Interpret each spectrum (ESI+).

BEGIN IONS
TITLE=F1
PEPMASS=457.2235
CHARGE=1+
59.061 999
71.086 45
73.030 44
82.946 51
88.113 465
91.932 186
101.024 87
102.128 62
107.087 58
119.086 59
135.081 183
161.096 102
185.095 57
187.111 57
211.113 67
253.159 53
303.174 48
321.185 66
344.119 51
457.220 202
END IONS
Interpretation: The ion is C26H33O7+. This ion alone may not settle the call. Some main peaks are unassigned, so the spectrum may be mixed. It comes off at 2.0 min.

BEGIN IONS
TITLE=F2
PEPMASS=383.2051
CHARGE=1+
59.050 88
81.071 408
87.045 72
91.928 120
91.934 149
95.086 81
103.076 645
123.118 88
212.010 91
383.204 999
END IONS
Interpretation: By mass alone: 123.118 C9H15+, 95.086 C7H11+, 87.045 C4H7O2+, 81.071 C6H9+, 59.050 C3H7O+. Formula candidates: C20H31O7+ (71% of fragment height); C18H32NaO7+ (71% of fragment height). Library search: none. It comes off at 1.4 min.

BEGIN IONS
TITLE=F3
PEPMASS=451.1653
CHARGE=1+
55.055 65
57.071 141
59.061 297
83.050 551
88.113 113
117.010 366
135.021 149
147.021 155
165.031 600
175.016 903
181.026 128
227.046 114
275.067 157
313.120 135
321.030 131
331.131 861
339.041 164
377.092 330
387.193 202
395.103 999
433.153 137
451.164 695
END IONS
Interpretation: Ion formula probably C19H33O8P2+. Estimated probability 0.61. It comes off at 1.8 min.
Assigned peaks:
- 55.055 C4H7+
- 57.071 C4H9+
- 83.050 C5H7O+
- 135.021 C4H8O3P+
- 147.021 C5H8O3P+
- 165.031 C5H10O4P+
- 175.016 C6H8O4P+
- 181.026 C5H10O5P+
- 227.046 C10H12O4P+
- 313.120 C15H22O5P+
- 321.030 C11H15O7P2+
- 339.041 C11H17O8P2+
- 377.092 C15H23O7P2+
- 395.103 C15H25O8P2+
- 433.153 C19H31O7P2+
- 451.164 precursor

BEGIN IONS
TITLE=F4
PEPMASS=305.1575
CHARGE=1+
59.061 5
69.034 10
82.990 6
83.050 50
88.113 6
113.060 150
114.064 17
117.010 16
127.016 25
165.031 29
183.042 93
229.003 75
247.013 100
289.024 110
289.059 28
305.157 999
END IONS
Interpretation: The ion is C12H26NaO7+. This ion alone may not settle the call. It comes off at 1.7 min.

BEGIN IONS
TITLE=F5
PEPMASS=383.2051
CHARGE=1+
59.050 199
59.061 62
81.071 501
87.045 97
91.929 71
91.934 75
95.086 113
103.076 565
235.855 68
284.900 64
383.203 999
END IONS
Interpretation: By mass alone: 95.086 C7H11+, 87.045 C4H7O2+, 81.071 C6H9+, 59.061 C2H7N2+, 59.050 C3H7O+. Formula candidates: C20H31O7+ (66% of fragment height). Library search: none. It comes off at 1.2 min.

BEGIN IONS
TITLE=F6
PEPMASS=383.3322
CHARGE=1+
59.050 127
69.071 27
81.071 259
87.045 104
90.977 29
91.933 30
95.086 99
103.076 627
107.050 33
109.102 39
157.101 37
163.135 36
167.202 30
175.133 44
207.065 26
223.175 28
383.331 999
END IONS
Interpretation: The ion is C27H43O+. This scan alone may not settle the call. It comes off at 1.4 min.

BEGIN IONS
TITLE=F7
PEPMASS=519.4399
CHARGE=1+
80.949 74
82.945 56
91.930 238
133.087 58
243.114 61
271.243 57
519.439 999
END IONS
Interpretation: The ion is C31H60NaO4+. This ion alone may not settle the call. It comes off at 1.2 min.

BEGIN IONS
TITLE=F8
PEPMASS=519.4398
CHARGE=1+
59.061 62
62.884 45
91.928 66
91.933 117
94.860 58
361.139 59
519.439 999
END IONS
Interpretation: The ion is C31H60NaO4+. This ion alone may not settle the call. It comes off at 1.1 min.

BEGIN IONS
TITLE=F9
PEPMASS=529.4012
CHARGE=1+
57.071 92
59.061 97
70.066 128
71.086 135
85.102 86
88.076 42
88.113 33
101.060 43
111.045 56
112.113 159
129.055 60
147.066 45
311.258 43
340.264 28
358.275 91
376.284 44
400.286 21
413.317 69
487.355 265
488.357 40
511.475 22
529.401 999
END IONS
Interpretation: C32H53N2O4+; most likely C32H53N2O4 as [M]+. No structure assigned. Class: Steroids and steroid derivatives. Estimated probability 0.98. It comes off at 1.8 min.
Candidates, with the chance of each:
- 30% Rocuronium, C=CC[N+]1(C2CC3C4CCC5CC(O)C(N6CCOCC6)CC5(C)C4CCC3(C)C2OC(C)=O)CCCC1 as [M]+
- 27% C=CC[N+]1(C2CC3C4CCC5CC(OC(C)=O)C(N6CCOCC6)CC5(C)C4CCC3(C)C2O)CCCC1 as [M]+
- 5% C=CC[N+]1(C2(N3CCOCC3)CC3(C)C(CCC4C3CCC3(C)C(OC(C)=O)CCC43)CC2O)CCCC1 as [M]+
- 4% C=CCC1CCCN1C1CC2C3CCC4CC(O)C(N5CCOCC5)CC4(C)C3CCC2(C)C1OC(C)=O as [M+H]+
- 34% something else
Assigned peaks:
- 57.071 C4H9+
- 59.061 C2H7N2+
- 70.066 C4H8N+
- 71.086 C5H11+
- 85.102 C6H13+
- 88.076 C4H10NO+
- 88.113 C5H14N+
- 101.060 C5H9O2+
- 111.045 C6H7O2+
- 112.113 C7H14N+
- 129.055 C6H9O3+
- 147.066 C6H11O4+
- 311.258 C19H35O3+
- 340.264 C23H34NO+
- 358.275 C23H36NO2+
- 376.284 C23H38NO3+
- 400.286 C25H38NO3+
- 413.317 C26H41N2O2+
- 487.355 C29H47N2O4+
- 529.401 precursor

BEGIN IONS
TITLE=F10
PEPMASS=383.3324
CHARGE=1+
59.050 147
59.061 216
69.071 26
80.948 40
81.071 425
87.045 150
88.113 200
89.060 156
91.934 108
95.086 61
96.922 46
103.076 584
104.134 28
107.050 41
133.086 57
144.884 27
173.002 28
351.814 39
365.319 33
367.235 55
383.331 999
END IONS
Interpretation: By mass alone: 95.086 C7H11+, 89.060 C4H9O2+, 88.113 C5H14N+, 87.045 C4H7O2+, 81.071 C6H9+, 59.061 C2H7N2+, 59.050 C3H7O+. Formula: undetermined. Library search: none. It comes off at 1.7 min.

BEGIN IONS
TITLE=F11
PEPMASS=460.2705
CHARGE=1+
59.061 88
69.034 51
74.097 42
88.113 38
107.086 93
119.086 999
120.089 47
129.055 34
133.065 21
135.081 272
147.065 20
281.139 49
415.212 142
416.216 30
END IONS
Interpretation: By mass alone: 119.086 C9H11+, 107.086 C8H11+, 59.061 C2H7N2+. Formula: undetermined. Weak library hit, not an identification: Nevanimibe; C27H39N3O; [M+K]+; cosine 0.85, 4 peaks. It comes off at 2.0 min.

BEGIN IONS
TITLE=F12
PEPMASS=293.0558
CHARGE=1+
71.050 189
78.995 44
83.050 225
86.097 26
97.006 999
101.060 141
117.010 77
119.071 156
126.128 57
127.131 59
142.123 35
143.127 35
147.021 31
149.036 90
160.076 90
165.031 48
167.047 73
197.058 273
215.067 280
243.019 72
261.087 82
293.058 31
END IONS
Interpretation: C7H19O8P2+; most likely C7H18O8P2 as [M+H]+. No structure assigned. This scan alone may not settle the call. Estimated probability 0.88. It comes off at 1.8 min.
Candidates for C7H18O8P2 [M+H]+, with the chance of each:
- 37% CP(=O)(O)OCC(CO)(CO)COP(C)(=O)O
- 63% something else
Assigned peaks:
- 71.050 C4H7O+
- 83.050 C5H7O+
- 97.006 CH6O3P+
- 101.060 C5H9O2+
- 119.071 C5H11O3+
- 149.036 C5H10O3P+
- 165.031 C5H10O4P+
- 167.047 C5H12O4P+
- 197.058 C6H14O5P+
- 243.019 C6H13O6P2+
- 293.058 precursor

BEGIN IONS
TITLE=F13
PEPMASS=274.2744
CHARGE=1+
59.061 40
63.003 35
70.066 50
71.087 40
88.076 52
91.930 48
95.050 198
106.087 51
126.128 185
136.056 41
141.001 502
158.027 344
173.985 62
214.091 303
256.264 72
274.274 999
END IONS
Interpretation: The ion is C16H36NO2+. It comes off at 1.4 min.

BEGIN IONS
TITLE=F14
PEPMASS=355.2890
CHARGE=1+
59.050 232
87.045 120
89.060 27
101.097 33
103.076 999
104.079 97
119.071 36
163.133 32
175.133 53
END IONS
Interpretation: C17H40NO6+; most likely C17H36O6 as [M+NH4]+. No structure assigned. The selected precursor is its M+1 isotope peak. Estimated probability 0.76. It comes off at 1.2 min.

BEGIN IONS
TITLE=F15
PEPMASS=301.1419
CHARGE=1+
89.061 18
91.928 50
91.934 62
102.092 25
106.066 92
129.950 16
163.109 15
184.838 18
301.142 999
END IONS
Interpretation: By mass alone: 106.066 C7H8N+, 89.061 C4H9O2+. Formula: undetermined. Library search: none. It comes off at 1.2 min.

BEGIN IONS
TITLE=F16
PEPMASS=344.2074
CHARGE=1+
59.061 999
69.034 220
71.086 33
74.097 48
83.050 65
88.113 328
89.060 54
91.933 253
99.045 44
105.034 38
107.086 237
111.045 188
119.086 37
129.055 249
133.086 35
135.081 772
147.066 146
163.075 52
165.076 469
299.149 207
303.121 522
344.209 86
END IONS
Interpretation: Ion formula probably C17H30NO6+. This spectrum alone may not be enough to confirm it. Estimated probability 0.54. It comes off at 1.9 min.
Assigned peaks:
- 69.034 C4H5O+
- 74.097 C4H12N+
- 83.050 C5H7O+
- 88.113 C5H14N+
- 89.060 C4H9O2+
- 99.045 C5H7O2+
- 107.086 C8H11+
- 111.045 C6H7O2+
- 129.055 C6H9O3+
- 135.081 C9H11O+
- 147.066 C6H11O4+
- 163.075 C10H11O2+
- 165.076 C6H13O5+
- 299.149 C15H23O6+
- 344.209 precursor

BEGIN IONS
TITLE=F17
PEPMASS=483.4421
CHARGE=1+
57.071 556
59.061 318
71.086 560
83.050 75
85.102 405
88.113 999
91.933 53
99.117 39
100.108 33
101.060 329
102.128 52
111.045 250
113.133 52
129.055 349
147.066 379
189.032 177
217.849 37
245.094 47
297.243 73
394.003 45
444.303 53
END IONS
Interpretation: C30H59O4+; most likely C30H58O4 as [M+H]+. No structure assigned. Class: Fatty Acyls. This scan alone may not settle the call. Estimated probability 0.91. It comes off at 2.0 min.
Candidates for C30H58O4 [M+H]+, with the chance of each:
- 21% bis(10-methylundecyl) hexanedioate, CC(C)CCCCCCCCCOC(=O)CCCCC(=O)OCCCCCCCCCC(C)C
- 8% didodecyl hexanedioate, CCCCCCCCCCCCOC(=O)CCCCC(=O)OCCCCCCCCCCCC
- 4% bis(2-ethyldecyl) hexanedioate, CCCCCCCCC(CC)COC(=O)CCCCC(=O)OCC(CC)CCCCCCCC
- 4% bis(2-butyloctyl) hexanedioate, CCCCCCC(CCCC)COC(=O)CCCCC(=O)OCC(CCCC)CCCCCC
- 63% something else
Assigned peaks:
- 57.071 C4H9+
- 71.086 C5H11+
- 83.050 C5H7O+
- 85.102 C6H13+
- 101.060 C5H9O2+
- 111.045 C6H7O2+
- 113.133 C8H17+
- 129.055 C6H9O3+
- 147.066 C6H11O4+
- 297.243 C18H33O3+

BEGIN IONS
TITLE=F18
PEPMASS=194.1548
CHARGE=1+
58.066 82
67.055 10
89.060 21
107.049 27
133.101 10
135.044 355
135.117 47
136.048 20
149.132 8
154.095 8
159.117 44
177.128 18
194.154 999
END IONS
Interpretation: C12H20NO+; most likely C12H19NO as [M+H]+. No structure assigned. It comes off at 1.5 min.

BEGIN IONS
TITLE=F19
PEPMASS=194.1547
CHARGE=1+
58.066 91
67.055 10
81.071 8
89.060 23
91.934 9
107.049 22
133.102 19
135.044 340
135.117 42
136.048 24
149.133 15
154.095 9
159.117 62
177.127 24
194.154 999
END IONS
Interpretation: C12H20NO+; most likely C12H19NO as [M+H]+. No structure assigned. It comes off at 1.2 min.

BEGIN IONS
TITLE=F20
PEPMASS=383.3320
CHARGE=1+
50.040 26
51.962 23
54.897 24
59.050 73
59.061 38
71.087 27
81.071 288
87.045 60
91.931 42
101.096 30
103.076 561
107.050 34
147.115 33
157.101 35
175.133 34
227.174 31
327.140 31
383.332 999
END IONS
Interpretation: Ion formula probably C27H43O+. This scan alone may not settle the call. It comes off at 1.2 min.

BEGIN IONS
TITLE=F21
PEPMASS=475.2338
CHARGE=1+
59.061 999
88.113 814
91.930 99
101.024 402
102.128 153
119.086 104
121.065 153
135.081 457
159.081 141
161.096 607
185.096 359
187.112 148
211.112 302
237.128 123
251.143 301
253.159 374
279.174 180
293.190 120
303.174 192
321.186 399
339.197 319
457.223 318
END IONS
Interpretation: [M+H]+ of C26H34O8; best candidate, uncertain: Methylprednisolone hemisuccinate, CC1CC2C(C(O)CC3(C)C2CCC3(O)C(=O)COC(=O)CCC(=O)O)C2(C)C=CC(=O)C=C12. Estimated probability 0.54. It comes off at 2.0 min.
Candidates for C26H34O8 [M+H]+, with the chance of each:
- 54% Methylprednisolone hemisuccinate, CC1CC2C(C(O)CC3(C)C2CCC3(O)C(=O)COC(=O)CCC(=O)O)C2(C)C=CC(=O)C=C12
- 10% CC1CC2C(C(OC(=O)CCC(=O)O)CC3(C)C2CCC3(O)C(=O)CO)C2(C)C=CC(=O)C=C12
- 9% CC1CC2C(C(O)CC3(C)C2CCC3(OC(=O)CCC(=O)O)C(=O)CO)C2(C)C=CC(=O)C=C12
- 4% CC1=CC(=O)C=C2CCC3C(C(O)CC4(C)C3CCC4(O)C(=O)COC(=O)CCC(=O)O)C12C
- 23% something else
Assigned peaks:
- 101.024 C4H5O3+
- 119.086 C9H11+
- 121.065 C8H9O+
- 135.081 C9H11O+
- 159.081 C11H11O+
- 161.096 C11H13O+
- 185.096 C13H13O+
- 187.112 C13H15O+
- 211.112 C15H15O+
- 237.128 C17H17O+
- 251.143 C18H19O+
- 253.159 C18H21O+
- 279.174 C20H23O+
- 293.190 C21H25O+
- 321.186 C22H25O2+
- 339.197 C22H27O3+
- 457.223 C26H33O7+

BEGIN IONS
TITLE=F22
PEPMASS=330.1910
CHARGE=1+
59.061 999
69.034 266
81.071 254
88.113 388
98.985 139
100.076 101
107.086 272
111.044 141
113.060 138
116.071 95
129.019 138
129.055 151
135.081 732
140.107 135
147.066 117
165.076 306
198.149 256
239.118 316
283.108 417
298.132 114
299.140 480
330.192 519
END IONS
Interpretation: Ion formula probably C16H28NO6+. This ion alone may not settle the call. Estimated probability 0.62. It comes off at 1.9 min.
Assigned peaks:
- 69.034 C4H5O+
- 81.071 C6H9+
- 88.113 C5H14N+
- 100.076 C5H10NO+
- 107.086 C8H11+
- 111.044 C6H7O2+
- 113.060 C6H9O2+
- 116.071 C5H10NO2+
- 129.019 C5H5O4+
- 129.055 C6H9O3+
- 135.081 C9H11O+
- 140.107 C8H14NO+
- 147.066 C6H11O4+
- 165.076 C6H13O5+
- 198.149 C11H20NO2+
- 330.192 precursor

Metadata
Sample origin: Homo sapiens
Mass spectrometer: Q-Exactive
Preparation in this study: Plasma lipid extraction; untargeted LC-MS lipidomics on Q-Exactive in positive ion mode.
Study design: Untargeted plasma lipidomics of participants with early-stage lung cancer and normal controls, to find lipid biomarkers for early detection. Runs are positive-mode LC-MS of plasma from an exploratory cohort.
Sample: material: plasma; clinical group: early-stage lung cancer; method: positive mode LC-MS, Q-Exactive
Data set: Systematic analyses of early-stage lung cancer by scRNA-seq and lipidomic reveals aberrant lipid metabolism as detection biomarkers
